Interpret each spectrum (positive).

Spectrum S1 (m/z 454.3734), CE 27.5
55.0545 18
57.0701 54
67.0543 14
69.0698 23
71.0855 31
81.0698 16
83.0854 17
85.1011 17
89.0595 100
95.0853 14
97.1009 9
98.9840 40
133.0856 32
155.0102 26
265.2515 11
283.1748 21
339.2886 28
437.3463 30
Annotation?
Ion formula probably C23H52NO7+. The call may need more than this one scan.
Fragment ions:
55.0545 = C4H7+
57.0701 = C4H9+
67.0543 = C5H7+
69.0698 = C5H9+
71.0855 = C5H11+
81.0698 = C6H9+
83.0854 = C6H11+
85.1011 = C6H13+
89.0595 = C4H9O2+
95.0853 = C7H11+
97.1009 = C7H13+
133.0856 = C6H13O3+
283.1748 = C12H27O7+
339.2886 = C21H39O3+
437.3463 = C23H49O7+ loss of NH3
Candidates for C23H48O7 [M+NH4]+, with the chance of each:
CCCCCCCCCCCOCCOCCOCCOCCOCCOCCO: 7%
CCCCCCCCCCOCC(C)OCCOCCOCCOCCOCCO (in silico): 6%
something else: 87%

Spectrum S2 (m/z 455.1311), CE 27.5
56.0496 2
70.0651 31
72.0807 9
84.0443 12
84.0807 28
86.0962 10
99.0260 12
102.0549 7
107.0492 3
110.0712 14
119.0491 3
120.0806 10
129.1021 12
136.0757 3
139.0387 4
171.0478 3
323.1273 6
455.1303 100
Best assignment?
By mass alone: 139.0387 C7H7O3+, 136.0757 C8H10NO+, 129.1021 C6H13N2O+, 120.0806 C8H10N+, 110.0712 C5H8N3+, 107.0492 C7H7O+, 102.0549 C4H8NO2+, 86.0962 C5H12N+, 84.0807 C5H10N+, 84.0443 C4H6NO+, 72.0807 C4H10N+, 70.0651 C4H8N+, 56.0496 C3H6N+. Often a marker: 120.0806 (phenylalanine immonium), 110.0712 (histidine immonium), 86.0962 (leucine or isoleucine immonium); isomers are possible. Candidate ion formulas, none certain: C20H19N6O7+ (89% of fragment height).

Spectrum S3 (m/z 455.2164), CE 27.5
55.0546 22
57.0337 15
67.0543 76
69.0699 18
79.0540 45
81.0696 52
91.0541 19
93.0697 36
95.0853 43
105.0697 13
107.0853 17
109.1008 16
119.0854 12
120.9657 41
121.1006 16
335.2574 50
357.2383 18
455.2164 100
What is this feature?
Probably LPA 18:3, C21H37O7P, as [M+Na]+.
Fragment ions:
55.0546 = C4H7+
57.0337 = C3H5O+
67.0543 = C5H7+
69.0699 = C5H9+
79.0540 = C6H7+
81.0696 = C6H9+
91.0541 = C7H7+
93.0697 = C7H9+
95.0853 = C7H11+
105.0697 = C8H9+
107.0853 = C8H11+
109.1008 = C8H13+
119.0854 = C9H11+
121.1006 = C9H13+
357.2383 = C21H34NaO3+ loss of H3PO4
455.2164 = C21H37NaO7P+ (precursor)

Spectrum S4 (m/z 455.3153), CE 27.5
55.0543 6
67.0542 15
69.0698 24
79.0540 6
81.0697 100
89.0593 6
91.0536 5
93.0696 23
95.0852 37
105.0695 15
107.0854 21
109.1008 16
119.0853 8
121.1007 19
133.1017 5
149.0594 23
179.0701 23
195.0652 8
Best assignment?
Ion formula probably C29H43O4+. The call may need more than this one scan.
Fragment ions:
55.0543 = C4H7+
67.0542 = C5H7+
69.0698 = C5H9+
79.0540 = C6H7+
81.0697 = C6H9+
91.0536 = C7H7+
93.0696 = C7H9+
95.0852 = C7H11+
105.0695 = C8H9+
107.0854 = C8H11+
109.1008 = C8H13+
119.0853 = C9H11+
121.1007 = C9H13+
133.1017 = C10H13+
149.0594 = C9H9O2+
179.0701 = C10H11O3+
195.0652 = C10H11O4+

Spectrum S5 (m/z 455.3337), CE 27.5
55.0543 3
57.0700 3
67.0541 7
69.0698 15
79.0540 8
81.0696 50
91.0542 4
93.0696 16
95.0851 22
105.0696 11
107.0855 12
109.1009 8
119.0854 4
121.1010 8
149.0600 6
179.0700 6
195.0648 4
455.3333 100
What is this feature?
By mass alone: 121.1010 C9H13+, 119.0854 C9H11+, 109.1009 C8H13+, 107.0855 C8H11+, 105.0696 C8H9+, 95.0851 C7H11+, 93.0696 C7H9+, 91.0542 C7H7+, 81.0696 C6H9+, 79.0540 C6H7+, 69.0698 C5H9+, 67.0541 C5H7+, 57.0700 C4H9+, 55.0543 C4H7+. Candidate ion formulas, none certain: C24H48NaO6+ (98% of fragment height).

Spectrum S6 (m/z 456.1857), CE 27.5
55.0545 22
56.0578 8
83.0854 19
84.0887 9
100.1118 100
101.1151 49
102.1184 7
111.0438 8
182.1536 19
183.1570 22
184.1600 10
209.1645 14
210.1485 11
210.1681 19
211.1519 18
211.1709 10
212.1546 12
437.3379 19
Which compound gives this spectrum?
By mass alone: 111.0438 C6H7O2+, 100.1118 C6H14N+, 83.0854 C6H11+, 55.0545 C4H7+.

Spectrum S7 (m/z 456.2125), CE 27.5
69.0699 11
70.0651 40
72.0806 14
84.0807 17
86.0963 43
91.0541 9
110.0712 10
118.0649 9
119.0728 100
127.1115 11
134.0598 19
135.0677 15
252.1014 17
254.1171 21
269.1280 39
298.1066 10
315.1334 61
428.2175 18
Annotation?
[M+H]+ of C24H29N3O6; a weak lead is Renieramide, CC(C)CC1NC(=O)C(N)Cc2ccc(O)c(c2)Oc2ccc(cc2)CC(C(=O)O)NC1=O or something close to it. Likely class: Carboxylic acids and derivatives.
Fragment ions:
69.0699 = C5H9+
70.0651 = C4H8N+
72.0806 = C4H10N+
84.0807 = C5H10N+
86.0963 = C5H12N+
91.0541 = C7H7+
110.0712 = C5H8N3+
118.0649 = C8H8N+
119.0728 = C8H9N+•
127.1115 = C8H15O+
134.0598 = C8H8NO+
135.0677 = C8H9NO+•
252.1014 = C16H14NO2+
254.1171 = C16H16NO2+
269.1280 = C16H17N2O2+
298.1066 = C17H16NO4+
315.1334 = C17H19N2O4+
428.2175 = C23H30N3O5+ loss of CO
Candidates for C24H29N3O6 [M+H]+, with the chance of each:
Renieramide, CC(C)CC1NC(=O)C(N)Cc2ccc(O)c(c2)Oc2ccc(cc2)CC(C(=O)O)NC1=O: 34%
CCC(C)C1NC(=O)C(N)Cc2ccc(O)c(c2)Oc2ccc(cc2)CC(C(=O)O)NC1=O (in silico): 7%
something else: 59%

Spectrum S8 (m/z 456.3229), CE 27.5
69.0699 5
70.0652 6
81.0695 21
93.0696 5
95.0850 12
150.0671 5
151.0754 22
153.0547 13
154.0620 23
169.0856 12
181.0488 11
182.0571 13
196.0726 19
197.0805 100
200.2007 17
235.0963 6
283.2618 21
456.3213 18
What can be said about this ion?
By mass alone: 153.0547 C8H9O3+, 151.0754 C9H11O2+, 95.0850 C7H11+, 81.0695 C6H9+, 70.0652 C4H8N+. Candidate ion formulas, none certain: C25H47NO4P+ (100% of fragment height).

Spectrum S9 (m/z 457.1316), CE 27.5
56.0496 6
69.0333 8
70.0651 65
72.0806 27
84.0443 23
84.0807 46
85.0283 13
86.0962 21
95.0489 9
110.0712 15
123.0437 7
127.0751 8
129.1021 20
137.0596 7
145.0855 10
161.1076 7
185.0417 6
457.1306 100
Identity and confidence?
By mass alone: 161.1076 C10H13N2+, 145.0855 C7H13O3+, 137.0596 C8H9O2+, 129.1021 C6H13N2O+, 127.0751 C7H11O2+, 123.0437 C7H7O2+, 110.0712 C5H8N3+, 95.0489 C6H7O+, 86.0962 C5H12N+, 85.0283 C4H5O2+, 84.0807 C5H10N+, 84.0443 C4H6NO+, 72.0806 C4H10N+, 70.0651 C4H8N+, 69.0333 C4H5O+, 56.0496 C3H6N+. Often a marker: 110.0712 (histidine immonium), 86.0962 (leucine or isoleucine immonium), 84.0807 (lysine or pipecolate immonium); isomers are possible. Candidate ion formulas, none certain: C16H21N6O10+ (100% of fragment height).

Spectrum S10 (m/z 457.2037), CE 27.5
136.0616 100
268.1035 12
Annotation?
By mass alone: 136.0616 C5H6N5+. Often a marker: 136.0616 (protonated adenine); isomers are possible. Candidate ion formulas, none certain: C18H29N6O8+ (100% of fragment height).

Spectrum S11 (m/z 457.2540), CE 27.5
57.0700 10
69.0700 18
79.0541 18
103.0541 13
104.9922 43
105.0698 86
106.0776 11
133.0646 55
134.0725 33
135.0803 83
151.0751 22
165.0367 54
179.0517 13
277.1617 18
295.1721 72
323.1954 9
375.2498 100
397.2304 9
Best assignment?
By mass alone: 135.0803 C9H11O+, 105.0698 C8H9+, 103.0541 C8H7+, 79.0541 C6H7+, 69.0700 C5H9+, 57.0700 C4H9+.

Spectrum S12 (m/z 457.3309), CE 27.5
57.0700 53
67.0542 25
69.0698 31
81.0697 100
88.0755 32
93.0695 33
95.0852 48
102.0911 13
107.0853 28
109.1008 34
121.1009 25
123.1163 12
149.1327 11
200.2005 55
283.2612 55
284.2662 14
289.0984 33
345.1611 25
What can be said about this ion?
By mass alone: 149.1327 C11H17+, 123.1163 C9H15+, 121.1009 C9H13+, 109.1008 C8H13+, 107.0853 C8H11+, 102.0911 C5H12NO+, 95.0852 C7H11+, 93.0695 C7H9+, 88.0755 C4H10NO+, 81.0697 C6H9+, 69.0698 C5H9+, 67.0542 C5H7+, 57.0700 C4H9+.

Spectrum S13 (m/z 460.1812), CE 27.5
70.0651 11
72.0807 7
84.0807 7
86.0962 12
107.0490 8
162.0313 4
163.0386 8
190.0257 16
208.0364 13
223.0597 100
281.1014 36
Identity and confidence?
Ion formula probably C20H30NO11+.
Fragment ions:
107.0490 = C7H7O+
163.0386 = C9H7O3+
190.0257 = C10H6O4+•
208.0364 = C10H8O5+•
223.0597 = C11H11O5+
281.1014 = C14H17O6+

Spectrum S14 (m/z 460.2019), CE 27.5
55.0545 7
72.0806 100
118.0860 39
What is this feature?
By mass alone: 118.0860 C5H12NO2+, 72.0806 C4H10N+, 55.0545 C4H7+. Candidate ion formulas, none certain: C17H34NO13+ (96% of fragment height); C30H26N3O2+ (89% of fragment height).

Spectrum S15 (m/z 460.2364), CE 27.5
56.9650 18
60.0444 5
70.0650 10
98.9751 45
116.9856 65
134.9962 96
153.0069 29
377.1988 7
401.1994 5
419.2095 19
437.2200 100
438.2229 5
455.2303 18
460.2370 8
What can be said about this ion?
By mass alone: 70.0650 C4H8N+, 60.0444 C2H6NO+.

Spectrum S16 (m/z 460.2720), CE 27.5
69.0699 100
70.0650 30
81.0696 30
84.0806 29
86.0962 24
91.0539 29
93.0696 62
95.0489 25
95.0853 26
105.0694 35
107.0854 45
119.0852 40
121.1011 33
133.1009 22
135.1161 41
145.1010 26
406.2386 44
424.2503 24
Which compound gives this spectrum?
Losses from the precursor: 2 H2O to 424.2503, 3 H2O to 406.2386. Candidate ion formulas, none certain: C23H42NO6S+ (100% of fragment height). Under C23H42NO6S+: assigned ions: 424.2503 C23H38NO4S+, 145.1010 C11H13+, 135.1161 C10H15+, 133.1009 C10H13+, 121.1011 C9H13+, 119.0852 C9H11+, 107.0854 C8H11+, 105.0694 C8H9+, 95.0853 C7H11+, 95.0489 C6H7O+, 93.0696 C7H9+, 91.0539 C7H7+, 86.0962 C5H12N+, 84.0806 C5H10N+, 81.0696 C6H9+, 70.0650 C4H8N+, 69.0699 C5H9+. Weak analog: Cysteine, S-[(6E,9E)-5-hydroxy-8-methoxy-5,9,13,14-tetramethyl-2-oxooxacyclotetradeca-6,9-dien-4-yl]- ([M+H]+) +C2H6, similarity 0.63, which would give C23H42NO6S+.

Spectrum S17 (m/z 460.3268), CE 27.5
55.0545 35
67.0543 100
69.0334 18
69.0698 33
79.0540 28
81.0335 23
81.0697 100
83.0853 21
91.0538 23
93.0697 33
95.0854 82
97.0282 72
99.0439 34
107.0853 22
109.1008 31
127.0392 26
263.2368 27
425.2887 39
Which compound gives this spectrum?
Tentatively the lipid FA 18:2 ester of glucose (C24H42O7, [M+NH4]+).
Fragment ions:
55.0545 = C4H7+
67.0543 = C5H7+
69.0334 = C4H5O+
69.0698 = C5H9+
79.0540 = C6H7+
81.0335 = C5H5O+
81.0697 = C6H9+
83.0853 = C6H11+
91.0538 = C7H7+
93.0697 = C7H9+
95.0854 = C7H11+
97.0282 = C5H5O2+
99.0439 = C5H7O2+
107.0853 = C8H11+
109.1008 = C8H13+
127.0392 = C6H7O3+
263.2368 = C18H31O+
425.2887 = C24H41O6+ loss of H2O + NH3

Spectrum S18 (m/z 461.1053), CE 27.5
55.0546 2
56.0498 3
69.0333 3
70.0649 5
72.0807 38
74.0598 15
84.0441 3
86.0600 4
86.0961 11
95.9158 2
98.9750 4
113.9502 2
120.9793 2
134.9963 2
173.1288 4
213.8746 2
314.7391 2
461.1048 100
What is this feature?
By mass alone: 86.0961 C5H12N+, 86.0600 C4H8NO+, 84.0441 C4H6NO+, 74.0598 C3H8NO+, 72.0807 C4H10N+, 70.0649 C4H8N+, 69.0333 C4H5O+, 56.0498 C3H6N+, 55.0546 C4H7+. Often a marker: 86.0961 (leucine or isoleucine immonium); isomers are possible.

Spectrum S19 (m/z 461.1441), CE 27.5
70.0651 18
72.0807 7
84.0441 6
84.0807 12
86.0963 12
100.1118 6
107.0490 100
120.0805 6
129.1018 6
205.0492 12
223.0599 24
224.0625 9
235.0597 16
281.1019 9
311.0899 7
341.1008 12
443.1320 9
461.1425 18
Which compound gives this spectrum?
By mass alone: 129.1018 C6H13N2O+, 120.0805 C8H10N+, 107.0490 C7H7O+, 100.1118 C6H14N+, 86.0963 C5H12N+, 84.0807 C5H10N+, 84.0441 C4H6NO+, 72.0807 C4H10N+, 70.0651 C4H8N+. Often a marker: 70.0651 (proline immonium); isomers are possible. Candidate ion formulas, none certain: C19H22ClN8O4+ (100% of fragment height).

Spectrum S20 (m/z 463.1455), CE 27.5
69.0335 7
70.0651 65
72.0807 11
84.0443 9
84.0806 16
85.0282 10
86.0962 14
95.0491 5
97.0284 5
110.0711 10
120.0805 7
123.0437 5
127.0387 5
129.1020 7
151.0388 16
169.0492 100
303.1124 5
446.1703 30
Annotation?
By mass alone: 169.0492 C8H9O4+, 129.1020 C6H13N2O+, 127.0387 C6H7O3+, 123.0437 C7H7O2+, 120.0805 C8H10N+, 110.0711 C5H8N3+, 97.0284 C5H5O2+, 95.0491 C6H7O+, 86.0962 C5H12N+, 85.0282 C4H5O2+, 84.0806 C5H10N+, 84.0443 C4H6NO+, 72.0807 C4H10N+, 70.0651 C4H8N+, 69.0335 C4H5O+. Often a marker: 84.0806 (lysine or pipecolate immonium), 70.0651 (proline immonium); isomers are possible.

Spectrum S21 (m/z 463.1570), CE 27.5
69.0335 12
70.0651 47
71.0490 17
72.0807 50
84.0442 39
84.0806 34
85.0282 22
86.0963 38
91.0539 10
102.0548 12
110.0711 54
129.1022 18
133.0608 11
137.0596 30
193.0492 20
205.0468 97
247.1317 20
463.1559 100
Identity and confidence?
By mass alone: 137.0596 C8H9O2+, 129.1022 C6H13N2O+, 110.0711 C5H8N3+, 102.0548 C4H8NO2+, 91.0539 C7H7+, 86.0963 C5H12N+, 85.0282 C4H5O2+, 84.0806 C5H10N+, 84.0442 C4H6NO+, 72.0807 C4H10N+, 71.0490 C4H7O+, 70.0651 C4H8N+, 69.0335 C4H5O+. Often a marker: 110.0711 (histidine immonium), 86.0963 (leucine or isoleucine immonium), 84.0806 (lysine or pipecolate immonium); isomers are possible. Candidate ion formulas, none certain: C19H23N6O8+ (100% of fragment height).

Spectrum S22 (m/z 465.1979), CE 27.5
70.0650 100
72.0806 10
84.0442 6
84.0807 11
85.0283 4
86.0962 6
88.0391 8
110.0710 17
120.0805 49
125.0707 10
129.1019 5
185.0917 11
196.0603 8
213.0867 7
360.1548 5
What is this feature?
By mass alone: 125.0707 C6H9N2O+, 120.0805 C8H10N+, 110.0710 C5H8N3+, 88.0391 C3H6NO2+, 86.0962 C5H12N+, 84.0807 C5H10N+, 84.0442 C4H6NO+, 72.0806 C4H10N+, 70.0650 C4H8N+. Often a marker: 120.0805 (phenylalanine immonium), 110.0710 (histidine immonium), 70.0650 (proline immonium); isomers are possible. Candidate ion formulas, none certain: C21H29N4O8+ (97% of fragment height).

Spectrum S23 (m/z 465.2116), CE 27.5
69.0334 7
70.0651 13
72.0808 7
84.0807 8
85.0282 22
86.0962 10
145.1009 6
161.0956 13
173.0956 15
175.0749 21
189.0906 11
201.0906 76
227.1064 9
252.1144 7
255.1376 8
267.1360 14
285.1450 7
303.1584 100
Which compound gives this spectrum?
Losses from the precursor: C6H10O5 to 303.1584. By mass alone: 145.1009 C11H13+, 86.0962 C5H12N+, 85.0282 C4H5O2+, 84.0807 C5H10N+, 72.0808 C4H10N+, 70.0651 C4H8N+, 69.0334 C4H5O+.

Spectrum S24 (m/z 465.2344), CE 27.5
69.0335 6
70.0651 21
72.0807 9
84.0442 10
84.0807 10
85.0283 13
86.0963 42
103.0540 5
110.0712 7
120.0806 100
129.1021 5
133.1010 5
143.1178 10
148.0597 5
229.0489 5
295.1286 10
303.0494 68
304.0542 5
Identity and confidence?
Ion formula probably C22H33N4O7+.
Fragment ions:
69.0335 = C4H5O+
70.0651 = C4H8N+
72.0807 = C4H10N+
84.0442 = C4H6NO+
84.0807 = C5H10N+
85.0283 = C4H5O2+
86.0963 = C5H12N+
103.0540 = C8H7+
110.0712 = C5H8N3+
120.0806 = C8H10N+
129.1021 = C6H13N2O+
133.1010 = C10H13+
143.1178 = C7H15N2O+
148.0597 = C5H10NO4+
229.0489 = C13H9O4+
295.1286 = C14H19N2O5+

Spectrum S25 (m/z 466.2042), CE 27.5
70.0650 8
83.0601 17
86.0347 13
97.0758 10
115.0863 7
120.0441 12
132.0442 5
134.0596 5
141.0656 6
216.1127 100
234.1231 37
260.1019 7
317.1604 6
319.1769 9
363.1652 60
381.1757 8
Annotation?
By mass alone: 141.0656 C6H9N2O2+, 115.0863 C5H11N2O+, 97.0758 C5H9N2+, 83.0601 C4H7N2+, 70.0650 C4H8N+. Candidate ion formulas, none certain: C19H28N7O7+ (100% of fragment height).

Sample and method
Source given for the study: Manihot esculenta
Instrument: Q Exactive
Dataset: Reference metabolome of Manihot esculenta, several tissues, redundant spectra removed
